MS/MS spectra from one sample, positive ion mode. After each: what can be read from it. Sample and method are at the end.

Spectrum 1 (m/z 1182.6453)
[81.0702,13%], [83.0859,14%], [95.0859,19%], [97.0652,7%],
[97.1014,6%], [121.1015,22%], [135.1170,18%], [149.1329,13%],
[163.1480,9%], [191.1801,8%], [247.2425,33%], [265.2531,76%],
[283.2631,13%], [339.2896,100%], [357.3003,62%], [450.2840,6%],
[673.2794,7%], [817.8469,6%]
Tentatively the lipid SQMG 18:1 (C27H50O11S, [2M+NH4]+). This ion alone may not settle the call. Estimated probability 0.52. tR 290 s.
Peak assignments: 81.0702 C6H9+; 83.0859 C6H11+; 95.0859 C7H11+; 97.0652 C6H9O+; 97.1014 C7H13+; 135.1170 C10H15+; 149.1329 C11H17+; 163.1480 C12H19+; 191.1801 C14H23+; 247.2425 C18H31+; 265.2531 C18H33O+; 283.2631 C18H35O2+; 339.2896 C21H39O3+; 357.3003 C21H41O4+

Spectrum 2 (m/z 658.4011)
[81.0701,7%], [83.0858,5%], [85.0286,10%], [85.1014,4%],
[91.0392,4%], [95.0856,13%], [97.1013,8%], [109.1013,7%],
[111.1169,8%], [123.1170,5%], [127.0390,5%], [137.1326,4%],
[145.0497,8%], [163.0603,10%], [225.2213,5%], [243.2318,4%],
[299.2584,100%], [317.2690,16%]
Best ion formula, uncertain: C30H60NO14+. tR 273 s.
Peak assignments: 81.0701 C6H9+; 83.0858 C6H11+; 85.0286 C4H5O2+; 95.0856 C7H11+; 97.1013 C7H13+; 109.1013 C8H13+; 111.1169 C8H15+; 127.0390 C6H7O3+; 137.1326 C10H17+; 145.0497 C6H9O4+; 163.0603 C6H11O5+; 225.2213 C15H29O+; 243.2318 C15H31O2+; 299.2584 C18H35O3+; 317.2690 C18H37O4+

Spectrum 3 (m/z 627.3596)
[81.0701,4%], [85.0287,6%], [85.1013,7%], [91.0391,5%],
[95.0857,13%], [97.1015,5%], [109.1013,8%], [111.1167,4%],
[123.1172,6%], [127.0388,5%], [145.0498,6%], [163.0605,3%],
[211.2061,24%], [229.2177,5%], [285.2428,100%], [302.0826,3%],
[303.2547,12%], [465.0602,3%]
Best ion formula, uncertain: C29H55O14+. tR 258 s.
Peak assignments: 81.0701 C6H9+; 85.0287 C4H5O2+; 85.1013 C6H13+; 91.0391 C3H7O3+; 95.0857 C7H11+; 97.1015 C7H13+; 109.1013 C8H13+; 127.0388 C6H7O3+; 145.0498 C6H9O4+; 211.2061 C14H27O+; 285.2428 C17H33O3+

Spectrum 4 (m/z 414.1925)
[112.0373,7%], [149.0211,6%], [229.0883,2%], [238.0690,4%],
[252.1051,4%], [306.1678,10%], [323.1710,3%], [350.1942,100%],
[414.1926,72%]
C18H33NNaO6S+; most likely C18H33NO6S as [M+Na]+. No structure assigned. This ion alone may not settle the call. Estimated probability 0.72. tR 223 s.
Peak assignments: 112.0373 C3H7NNaO2+; 149.0211 C6H6NaO3+; 238.0690 C9H13NNaO5+ (loss of C9H20OS); 306.1678 C15H25NNaO4+ (loss of C3H8O2S); 350.1942 C17H29NNaO5+ (loss of CH4OS); 414.1926 precursor

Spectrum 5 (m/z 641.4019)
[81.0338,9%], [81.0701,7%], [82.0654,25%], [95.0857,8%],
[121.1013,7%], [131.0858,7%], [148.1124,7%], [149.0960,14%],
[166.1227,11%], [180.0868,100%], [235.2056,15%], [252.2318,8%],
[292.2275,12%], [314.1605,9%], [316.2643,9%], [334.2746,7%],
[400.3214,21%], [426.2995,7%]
Fragments with one fitting formula: 166.1227 C10H16NO+, 149.0960 C10H13O+, 148.1124 C10H14N+, 131.0858 C10H11+, 95.0857 C7H11+, 82.0654 C5H8N+, 81.0701 C6H9+, 81.0338 C5H5O+. Candidate ion formulas, none certain: C33H57N2O10+, score 0.49. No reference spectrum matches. tR 285 s.

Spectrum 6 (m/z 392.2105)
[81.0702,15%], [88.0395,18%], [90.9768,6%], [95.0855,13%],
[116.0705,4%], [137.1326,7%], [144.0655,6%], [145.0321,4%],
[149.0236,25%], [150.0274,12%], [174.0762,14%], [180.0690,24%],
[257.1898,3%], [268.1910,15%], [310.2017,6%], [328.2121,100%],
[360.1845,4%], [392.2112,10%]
C18H34NO6S+; most likely C18H33NO6S as [M+H]+. No structure assigned. Estimated probability 0.75. tR 223 s.
Peak assignments: 81.0702 C6H9+; 88.0395 C3H6NO2+; 95.0855 C7H11+; 137.1326 C10H17+; 144.0655 C6H10NO3+; 149.0236 C8H5O3+; 174.0762 C7H12NO4+; 180.0690 C6H14NO3S+; 268.1910 C15H26NO3+ (loss of C3H8O3S); 310.2017 C17H28NO4+ (loss of CH6O2S); 328.2121 C17H30NO5+ (loss of CH4OS); 360.1845 C17H30NO5S+ (loss of CH4O); 392.2112 precursor

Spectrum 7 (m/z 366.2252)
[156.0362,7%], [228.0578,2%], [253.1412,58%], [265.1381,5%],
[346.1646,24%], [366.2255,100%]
C18H33NNaO5+; most likely C18H33NO5 as [M+Na]+. No structure assigned. Likely class: Carboxylic acids and derivatives. This ion alone may not settle the call. Estimated probability 0.90. tR 266 s.
Peak assignments: 253.1412 C12H22NaO4+ (loss of C6H11NO); 366.2255 precursor

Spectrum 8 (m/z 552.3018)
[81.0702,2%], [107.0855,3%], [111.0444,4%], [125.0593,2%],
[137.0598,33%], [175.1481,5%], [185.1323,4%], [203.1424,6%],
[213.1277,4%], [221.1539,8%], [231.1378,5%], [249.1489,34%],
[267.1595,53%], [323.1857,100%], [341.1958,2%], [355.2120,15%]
C25H46NO12+; most likely C25H42O12 as [M+NH4]+. No structure assigned. Estimated probability 0.96. tR 213 s.
Peak assignments: 137.0598 C8H9O2+; 175.1481 C13H19+; 185.1323 C14H17+; 203.1424 C14H19O+; 213.1277 C15H17O+; 221.1539 C14H21O2+; 231.1378 C15H19O2+; 249.1489 C15H21O3+; 267.1595 C15H23O4+; 355.2120 C19H31O6+ (loss of C6H15NO6)

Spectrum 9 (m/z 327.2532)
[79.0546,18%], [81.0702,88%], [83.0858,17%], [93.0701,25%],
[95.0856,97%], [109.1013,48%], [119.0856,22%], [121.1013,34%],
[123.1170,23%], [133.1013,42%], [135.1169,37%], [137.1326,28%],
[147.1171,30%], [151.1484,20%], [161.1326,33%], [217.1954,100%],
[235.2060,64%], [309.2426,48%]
Tentatively the lipid MG 16:2 (C19H34O4, [M+H]+). Estimated probability 0.68. tR 253 s.
Peak assignments: 79.0546 C6H7+; 81.0702 C6H9+; 83.0858 C6H11+; 93.0701 C7H9+; 95.0856 C7H11+; 109.1013 C8H13+; 119.0856 C9H11+; 133.1013 C10H13+ (loss of C9H22O4); 135.1169 C10H15+ (loss of C9H20O4); 137.1326 C10H17+ (loss of C9H18O4); 147.1171 C11H15+ (loss of C8H20O4); 151.1484 C11H19+ (loss of C8H16O4); 161.1326 C12H17+ (loss of C7H18O4); 217.1954 C16H25+ (loss of C3H10O4); 235.2060 C16H27O+ (loss of C3H8O3); 309.2426 C19H33O3+ (loss of H2O)

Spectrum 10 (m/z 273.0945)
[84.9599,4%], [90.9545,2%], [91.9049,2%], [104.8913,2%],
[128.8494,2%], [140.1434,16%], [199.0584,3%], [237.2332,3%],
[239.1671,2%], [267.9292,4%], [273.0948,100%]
Best ion formula, uncertain: C10H18NaO7+. This ion alone may not settle the call. tR 23 s.

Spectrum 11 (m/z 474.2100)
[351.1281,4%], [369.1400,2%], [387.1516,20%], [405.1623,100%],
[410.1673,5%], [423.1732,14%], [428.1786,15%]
Candidate ion formulas, none certain: C18H37NO11P+, score 0.12. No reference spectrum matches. tR 277 s.

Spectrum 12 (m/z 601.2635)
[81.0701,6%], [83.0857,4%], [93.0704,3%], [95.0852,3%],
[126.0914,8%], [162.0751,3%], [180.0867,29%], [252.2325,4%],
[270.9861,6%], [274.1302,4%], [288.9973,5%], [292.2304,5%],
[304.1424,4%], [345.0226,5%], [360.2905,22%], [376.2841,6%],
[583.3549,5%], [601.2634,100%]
Fragments with one fitting formula: 126.0914 C7H12NO+, 95.0852 C7H11+, 93.0704 C7H9+, 83.0857 C6H11+, 81.0701 C6H9+. No formula scored well. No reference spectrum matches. tR 280 s.

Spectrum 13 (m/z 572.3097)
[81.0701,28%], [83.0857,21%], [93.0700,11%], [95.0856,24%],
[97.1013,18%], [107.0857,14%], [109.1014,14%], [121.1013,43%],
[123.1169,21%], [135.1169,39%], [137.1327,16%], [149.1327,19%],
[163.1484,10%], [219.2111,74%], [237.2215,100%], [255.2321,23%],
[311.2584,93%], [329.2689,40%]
Likely the lipid SQMG 16:1 (C25H46O11S, [M+NH4]+). Estimated probability 0.79. tR 266 s.
Peak assignments: 81.0701 C6H9+; 83.0857 C6H11+; 93.0700 C7H9+; 95.0856 C7H11+; 97.1013 C7H13+; 107.0857 C8H11+; 109.1014 C8H13+; 135.1169 C10H15+; 137.1327 C10H17+; 149.1327 C11H17+; 163.1484 C12H19+; 219.2111 C16H27+; 237.2215 C16H29O+; 255.2321 C16H31O2+; 311.2584 C19H35O3+; 329.2689 C19H37O4+

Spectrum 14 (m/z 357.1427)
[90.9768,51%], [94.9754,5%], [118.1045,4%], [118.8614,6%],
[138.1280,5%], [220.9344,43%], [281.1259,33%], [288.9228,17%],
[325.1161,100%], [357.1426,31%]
Best ion formula, uncertain: C17H22N2NaO5+. Estimated probability 0.50. tR 186 s.
Peak assignments: 138.1280 C9H16N+; 281.1259 C15H18N2NaO2+ (loss of C2H4O3); 325.1161 C16H18N2NaO4+ (loss of CH4O); 357.1426 precursor

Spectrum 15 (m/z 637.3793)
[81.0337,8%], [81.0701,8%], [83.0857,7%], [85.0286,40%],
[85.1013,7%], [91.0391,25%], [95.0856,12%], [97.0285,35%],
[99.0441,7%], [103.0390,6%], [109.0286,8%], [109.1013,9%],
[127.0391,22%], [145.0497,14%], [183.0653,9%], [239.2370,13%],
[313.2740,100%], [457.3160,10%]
Best ion formula, uncertain: C31H57O13+. tR 281 s.
Peak assignments: 81.0337 C5H5O+; 81.0701 C6H9+; 83.0857 C6H11+; 85.0286 C4H5O2+; 85.1013 C6H13+; 91.0391 C3H7O3+; 95.0856 C7H11+; 97.0285 C5H5O2+; 99.0441 C5H7O2+; 103.0390 C4H7O3+; 109.0286 C6H5O2+; 109.1013 C8H13+; 127.0391 C6H7O3+; 145.0497 C6H9O4+; 183.0653 C9H11O4+; 239.2370 C16H31O+; 313.2740 C19H37O3+; 457.3160 C25H45O7+ (loss of C6H12O6)

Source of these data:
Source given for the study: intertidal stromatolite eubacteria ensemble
Instrument: Q Exactive
Preparation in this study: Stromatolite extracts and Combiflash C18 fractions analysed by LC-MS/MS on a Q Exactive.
Setting: intertidal pool
Data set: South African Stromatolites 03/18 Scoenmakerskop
